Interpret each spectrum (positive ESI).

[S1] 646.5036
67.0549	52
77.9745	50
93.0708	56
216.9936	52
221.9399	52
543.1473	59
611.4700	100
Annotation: Tentative composition C39H68NO6+. Much of the strong signal is not assigned to this ion. CE 27.5.

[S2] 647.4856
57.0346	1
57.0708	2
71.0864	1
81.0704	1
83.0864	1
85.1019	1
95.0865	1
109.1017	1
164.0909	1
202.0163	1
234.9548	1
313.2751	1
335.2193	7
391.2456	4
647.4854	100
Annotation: Tentative composition C37H68NaO7+. CE 27.5.
Peak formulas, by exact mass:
- 647.4854: precursor
- 391.2456: C21H36NaO5+
- 335.2193: C18H32NaO4+
- 313.2751: C19H37O3+
- 109.1017: C8H13+
- 95.0865: C7H11+
- 85.1019: C6H13+
- 83.0864: C6H11+
- 81.0704: C6H9+
- 71.0864: C5H11+
- 57.0708: C4H9+

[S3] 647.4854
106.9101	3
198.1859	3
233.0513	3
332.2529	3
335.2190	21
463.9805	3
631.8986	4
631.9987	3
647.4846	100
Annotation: Tentative composition C37H68NaO7+. CE 27.5.
Structure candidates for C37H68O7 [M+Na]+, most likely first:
- Rollinecin a, CCCCCCCCCCCCC(O)C1CCC(C(O)CCC(O)CCCCCCCCCC(O)CC2=CC(C)OC2=O)O1 (0.11)
- not listed (0.89)
Peak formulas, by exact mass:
- 647.4846: precursor
- 335.2190: C18H32NaO4+

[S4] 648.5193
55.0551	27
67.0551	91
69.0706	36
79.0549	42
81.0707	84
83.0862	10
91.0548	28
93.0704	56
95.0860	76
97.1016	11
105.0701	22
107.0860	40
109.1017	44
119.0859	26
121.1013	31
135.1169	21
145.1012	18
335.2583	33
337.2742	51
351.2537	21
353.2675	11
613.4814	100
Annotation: The ion is C39H70NO6+. CE 27.5.
Peak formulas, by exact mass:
- 351.2537: C21H35O4+
- 337.2742: C21H37O3+
- 335.2583: C21H35O3+
- 145.1012: C11H13+
- 135.1169: C10H15+
- 121.1013: C9H13+
- 119.0859: C9H11+
- 109.1017: C8H13+
- 107.0860: C8H11+
- 105.0701: C8H9+
- 97.1016: C7H13+
- 95.0860: C7H11+
- 93.0704: C7H9+
- 91.0548: C7H7+
- 83.0862: C6H11+
- 81.0707: C6H9+
- 79.0549: C6H7+
- 69.0706: C5H9+
- 67.0551: C5H7+
- 55.0551: C4H7+

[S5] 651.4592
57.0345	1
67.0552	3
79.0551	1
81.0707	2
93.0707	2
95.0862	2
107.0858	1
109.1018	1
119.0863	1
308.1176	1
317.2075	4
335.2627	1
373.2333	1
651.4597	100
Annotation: Tentative composition C39H64NaO6+. CE 27.5.
Peak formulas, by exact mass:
- 651.4597: precursor
- 119.0863: C9H11+
- 109.1018: C8H13+
- 107.0858: C8H11+
- 95.0862: C7H11+
- 93.0707: C7H9+
- 81.0707: C6H9+
- 79.0551: C6H7+
- 67.0552: C5H7+
- 57.0345: C3H5O+

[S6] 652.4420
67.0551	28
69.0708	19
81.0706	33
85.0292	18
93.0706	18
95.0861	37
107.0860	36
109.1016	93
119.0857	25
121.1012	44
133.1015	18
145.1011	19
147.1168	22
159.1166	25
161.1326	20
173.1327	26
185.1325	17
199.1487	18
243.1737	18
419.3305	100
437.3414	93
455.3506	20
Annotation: Ion C36H62NO9+, likely [M+NH4]+ of C36H58O9; structure open. CE 27.5.
Peak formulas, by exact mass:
- 199.1487: C15H19+
- 185.1325: C14H17+
- 173.1327: C13H17+
- 161.1326: C12H17+
- 159.1166: C12H15+
- 147.1168: C11H15+
- 145.1011: C11H13+
- 133.1015: C10H13+
- 121.1012: C9H13+
- 119.0857: C9H11+
- 109.1016: C8H13+
- 107.0860: C8H11+
- 95.0861: C7H11+
- 93.0706: C7H9+
- 85.0292: C4H5O2+
- 81.0706: C6H9+
- 69.0708: C5H9+
- 67.0551: C5H7+

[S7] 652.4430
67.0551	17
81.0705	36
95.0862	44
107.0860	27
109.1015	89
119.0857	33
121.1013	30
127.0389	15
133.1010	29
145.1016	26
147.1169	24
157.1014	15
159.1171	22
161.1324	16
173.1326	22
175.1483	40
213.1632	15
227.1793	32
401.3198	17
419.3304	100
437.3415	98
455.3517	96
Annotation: Ion C36H62NO9+, likely [M+NH4]+ of C36H58O9; structure open. CE 27.5.
Peak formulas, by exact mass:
- 455.3517: C30H47O3+ (loss of C6H15NO6)
- 227.1793: C17H23+
- 213.1632: C16H21+
- 175.1483: C13H19+
- 173.1326: C13H17+
- 161.1324: C12H17+
- 159.1171: C12H15+
- 157.1014: C12H13+
- 147.1169: C11H15+
- 145.1016: C11H13+
- 133.1010: C10H13+
- 127.0389: C6H7O3+
- 121.1013: C9H13+
- 119.0857: C9H11+
- 109.1015: C8H13+
- 107.0860: C8H11+
- 95.0862: C7H11+
- 81.0705: C6H9+
- 67.0551: C5H7+

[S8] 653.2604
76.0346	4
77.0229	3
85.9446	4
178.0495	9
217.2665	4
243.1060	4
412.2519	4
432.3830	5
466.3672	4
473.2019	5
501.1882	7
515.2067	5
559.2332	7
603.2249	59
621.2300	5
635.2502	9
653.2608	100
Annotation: Losses from the precursor: H2O to 635.2502. Fragments with one fitting formula: 77.0229 C2H5O3+. No confident formula. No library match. CE 27.5.

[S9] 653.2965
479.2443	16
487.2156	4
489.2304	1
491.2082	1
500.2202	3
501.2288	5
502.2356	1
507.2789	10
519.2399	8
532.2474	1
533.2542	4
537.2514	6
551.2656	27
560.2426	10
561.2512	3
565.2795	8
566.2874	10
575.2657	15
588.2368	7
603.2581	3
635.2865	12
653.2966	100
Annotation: Tentative composition C37H41N4O7+. This spectrum alone may not be enough to confirm it. CE 27.5.
Peak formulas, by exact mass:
- 653.2966: precursor
- 635.2865: C37H39N4O6+ (loss of H2O)
- 588.2368: C35H32N4O5+•
- 575.2657: C35H35N4O4+ (loss of C2H6O3)
- 561.2512: C34H33N4O4+ (loss of C3H8O3)
- 551.2656: C33H35N4O4+ (loss of C4H6O3)
- 537.2514: C32H33N4O4+ (loss of C5H8O3)
- 507.2789: C34H37NO3+•
- 502.2356: C29H32N3O5+ (loss of C8H9NO2)
- 489.2304: C31H29N4O2+ (loss of C6H12O5)
- 487.2156: C33H29NO3+•

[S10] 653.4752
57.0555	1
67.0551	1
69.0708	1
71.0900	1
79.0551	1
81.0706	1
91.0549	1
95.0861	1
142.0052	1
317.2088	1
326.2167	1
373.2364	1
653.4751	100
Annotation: Tentative composition C39H66NaO6+. CE 27.5.
Peak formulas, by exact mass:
- 653.4751: precursor
- 373.2364: C21H34NaO4+
- 317.2088: C18H30NaO3+
- 95.0861: C7H11+
- 91.0549: C7H7+
- 81.0706: C6H9+
- 79.0551: C6H7+
- 69.0708: C5H9+
- 67.0551: C5H7+

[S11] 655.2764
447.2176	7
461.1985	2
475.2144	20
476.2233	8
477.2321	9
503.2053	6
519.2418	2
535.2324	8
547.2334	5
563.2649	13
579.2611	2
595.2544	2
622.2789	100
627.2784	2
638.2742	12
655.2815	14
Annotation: Tentative composition C36H39N4O8+. CE 27.5.

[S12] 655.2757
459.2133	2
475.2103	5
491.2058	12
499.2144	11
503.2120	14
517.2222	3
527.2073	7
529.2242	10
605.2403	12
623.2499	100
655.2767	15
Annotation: Tentative composition C36H39N4O8+. CE 27.5.
Structure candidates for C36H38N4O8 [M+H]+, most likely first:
- C=CC1=C(C)C(=CC2=NC(=C3c4[nH]c(Cc5[nH]c(C=O)c(C=O)c5CC)c(C)c4C(=O)C3C(=O)OC)C(CCC(=O)OC)C2C)NC1=O (0.12)
- not listed (0.88)
Peak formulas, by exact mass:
- 655.2767: precursor
- 623.2499: C35H35N4O7+ (loss of CH4O)
- 605.2403: C35H33N4O6+ (loss of CH6O2)
- 499.2144: C34H29NO3+•

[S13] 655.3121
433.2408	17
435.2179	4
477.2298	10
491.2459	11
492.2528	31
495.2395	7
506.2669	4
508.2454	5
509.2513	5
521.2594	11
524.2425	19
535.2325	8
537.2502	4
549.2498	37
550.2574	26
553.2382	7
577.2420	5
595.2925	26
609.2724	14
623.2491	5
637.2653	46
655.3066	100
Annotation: Losses from the precursor: C2H6O to 609.2724, C2H4O2 to 595.2925. No confident formula. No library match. CE 27.5.

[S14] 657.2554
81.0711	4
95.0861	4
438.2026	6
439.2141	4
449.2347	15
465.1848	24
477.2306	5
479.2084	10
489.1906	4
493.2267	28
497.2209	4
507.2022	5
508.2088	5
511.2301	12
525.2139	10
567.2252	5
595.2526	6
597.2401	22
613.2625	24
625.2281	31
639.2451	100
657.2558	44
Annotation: Losses from the precursor: H2O to 639.2451. Tentative formulas, best first: C34H40F2N2O7P+ 0.50. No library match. CE 27.5.

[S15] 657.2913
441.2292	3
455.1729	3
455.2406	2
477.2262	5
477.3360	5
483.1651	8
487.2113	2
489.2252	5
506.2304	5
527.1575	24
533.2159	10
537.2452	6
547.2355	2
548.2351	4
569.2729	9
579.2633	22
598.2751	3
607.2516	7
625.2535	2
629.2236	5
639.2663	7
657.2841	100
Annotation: No confident formula. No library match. CE 27.5.

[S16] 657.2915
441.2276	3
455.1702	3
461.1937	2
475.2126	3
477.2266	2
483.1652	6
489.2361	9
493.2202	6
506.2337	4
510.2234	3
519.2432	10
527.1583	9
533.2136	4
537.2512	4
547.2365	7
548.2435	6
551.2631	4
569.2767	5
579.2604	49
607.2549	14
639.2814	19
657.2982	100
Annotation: Losses from the precursor: H2O to 639.2814. Tentative formulas, best first: C36H41N4O8+ 0.37. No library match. CE 27.5.

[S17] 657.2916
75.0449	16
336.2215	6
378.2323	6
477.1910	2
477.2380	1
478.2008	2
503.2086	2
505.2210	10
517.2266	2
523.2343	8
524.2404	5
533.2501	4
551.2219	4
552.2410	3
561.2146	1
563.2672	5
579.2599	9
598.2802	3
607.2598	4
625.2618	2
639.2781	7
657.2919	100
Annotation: Ion C36H41N4O8+, likely [M+H]+ of C36H40N4O8; structure open. Likely class: Tetrapyrroles and derivatives. CE 27.5.
Structure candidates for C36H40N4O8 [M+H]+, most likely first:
- Cc1c2[nH]c(c1CCC(=O)O)C=c1[nH]c(c(CCC(=O)O)c1C)=Cc1[nH]c(c(CCC(=O)O)c1C)C=c1[nH]c(c(CCC(=O)O)c1C)=C2 (0.38)
- C=CC1=C(C)C(=Cc2[nH]c(C3c4[nH]c(Cc5[nH]c(C=O)c(C)c5CCO)c(C)c4C(=O)C3C(=O)OC)c(CCC(=O)OC)c2C)NC1=O (0.04)
- not listed (0.58)
Peak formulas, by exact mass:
- 657.2919: precursor
- 579.2599: C34H35N4O5+ (loss of C2H6O3)
- 563.2672: C34H35N4O4+ (loss of C2H6O4)
- 561.2146: C33H29N4O5+ (loss of C3H12O3)
- 552.2410: C34H34NO6+ (loss of C2H7N3O2)
- 524.2404: C28H34N3O7+ (loss of C8H7NO)
- 517.2266: C34H31NO4+•
- 505.2210: C28H31N3O6+•
- 503.2086: C30H31O7+ (loss of C6H10N4O)
- 477.2380: C28H33N2O5+ (loss of C8H8N2O3)
- 477.1910: C28H29O7+ (loss of C8H12N4O)
- 75.0449: C3H7O2+

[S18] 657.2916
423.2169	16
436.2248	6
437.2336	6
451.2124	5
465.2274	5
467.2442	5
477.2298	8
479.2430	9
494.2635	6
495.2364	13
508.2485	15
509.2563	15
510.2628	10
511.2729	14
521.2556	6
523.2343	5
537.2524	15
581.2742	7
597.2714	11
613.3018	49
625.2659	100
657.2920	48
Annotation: Ion C36H41N4O8+, likely [M+H]+ of C36H40N4O8; structure open. Likely class: Tetrapyrroles and derivatives. CE 27.5.
Peak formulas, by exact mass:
- 657.2920: precursor
- 625.2659: C35H37N4O7+ (loss of CH4O)
- 613.3018: C35H41N4O6+ (loss of CO2)
- 597.2714: C34H37N4O6+ (loss of C2H4O2)
- 509.2563: C31H33N4O3+ (loss of C5H8O5)
- 508.2485: C33H34NO4+ (loss of C3H7N3O4)
- 495.2364: C27H33N3O6+•
- 479.2430: C29H35O6+ (loss of C7H6N4O2)
- 477.2298: C30H29N4O2+ (loss of C6H12O6)
- 465.2274: C28H33O6+ (loss of C8H8N4O2)
- 436.2248: C25H30N3O4+
- 423.2169: C26H31O5+

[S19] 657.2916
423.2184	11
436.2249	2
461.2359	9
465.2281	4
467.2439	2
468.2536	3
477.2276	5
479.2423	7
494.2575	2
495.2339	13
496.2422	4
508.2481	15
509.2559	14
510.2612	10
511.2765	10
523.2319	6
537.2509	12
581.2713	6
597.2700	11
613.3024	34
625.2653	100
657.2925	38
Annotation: Ion C36H41N4O8+, likely [M+H]+ of C36H40N4O8; structure open. Likely class: Tetrapyrroles and derivatives. CE 27.5.
Peak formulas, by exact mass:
- 657.2925: precursor
- 625.2653: C35H37N4O7+ (loss of CH4O)
- 613.3024: C35H41N4O6+ (loss of CO2)
- 597.2700: C34H37N4O6+ (loss of C2H4O2)
- 510.2612: C28H36N3O6+ (loss of C8H5NO2)
- 508.2481: C33H34NO4+ (loss of C3H7N3O4)

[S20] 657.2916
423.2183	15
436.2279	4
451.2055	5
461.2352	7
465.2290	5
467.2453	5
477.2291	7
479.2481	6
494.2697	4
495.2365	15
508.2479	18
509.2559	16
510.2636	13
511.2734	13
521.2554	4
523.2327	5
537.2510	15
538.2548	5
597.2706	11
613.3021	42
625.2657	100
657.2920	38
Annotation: Ion C36H41N4O8+, likely [M+H]+ of C36H40N4O8; structure open. Likely class: Tetrapyrroles and derivatives. CE 27.5.
Peak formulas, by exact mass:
- 657.2920: precursor
- 625.2657: C35H37N4O7+ (loss of CH4O)
- 613.3021: C35H41N4O6+ (loss of CO2)
- 597.2706: C34H37N4O6+ (loss of C2H4O2)
- 523.2327: C30H35O8+ (loss of C6H6N4)
- 511.2734: C33H37NO4+•
- 495.2365: C27H33N3O6+•
- 494.2697: C33H36NO3+ (loss of C3H5N3O5)
- 479.2481: C35H31N2+ (loss of CH10N2O8)
- 477.2291: C30H29N4O2+ (loss of C6H12O6)
- 461.2352: C30H29N4O+ (loss of C6H12O7)
- 451.2055: C34H27O+
- 436.2279: C30H30NO2+

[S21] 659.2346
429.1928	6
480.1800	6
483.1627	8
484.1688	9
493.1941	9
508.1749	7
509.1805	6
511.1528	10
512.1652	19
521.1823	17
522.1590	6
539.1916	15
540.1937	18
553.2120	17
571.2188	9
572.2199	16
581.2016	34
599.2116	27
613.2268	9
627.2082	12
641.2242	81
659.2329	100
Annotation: [M+H]+ of C34H34N4O10, probably Cc1c(CCC(=O)O)c2cc3[nH]c(cc4nc(cc5nc(cc1[nH]2)C(=O)C5(C)CC(=O)O)C(=O)C4(C)CC(=O)O)c(C)c3CCC(=O)O. Likely class: Tetrapyrroles and derivatives. CE 27.5.
Structure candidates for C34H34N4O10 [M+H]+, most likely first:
- Cc1c(CCC(=O)O)c2cc3[nH]c(cc4nc(cc5nc(cc1[nH]2)C(=O)C5(C)CC(=O)O)C(=O)C4(C)CC(=O)O)c(C)c3CCC(=O)O (0.70)
- not listed (0.30)
Peak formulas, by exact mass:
- 659.2329: precursor
- 641.2242: C34H33N4O9+ (loss of H2O)
- 627.2082: C33H31N4O9+ (loss of CH4O)
- 581.2016: C29H31N3O10+•
- 571.2188: C31H31N4O7+ (loss of C3H4O3)
- 553.2120: C33H31NO7+•
- 511.1528: C32H21N3O4+•
- 509.1805: C28H29O9+ (loss of C6H6N4O)
- 493.1941: C22H29N4O9+ (loss of C12H6O)

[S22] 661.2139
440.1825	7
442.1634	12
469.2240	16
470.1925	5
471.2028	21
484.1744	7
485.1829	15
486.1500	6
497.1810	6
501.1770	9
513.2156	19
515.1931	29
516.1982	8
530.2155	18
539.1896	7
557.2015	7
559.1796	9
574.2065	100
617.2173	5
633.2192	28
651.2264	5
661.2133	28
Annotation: Losses from the precursor: CO to 633.2192, C6H8O6 to 485.1829. No confident formula. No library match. CE 27.5.

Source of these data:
Organism listed for the study: Astragalus membranaceus
MS platform: Q Exactive
Dataset: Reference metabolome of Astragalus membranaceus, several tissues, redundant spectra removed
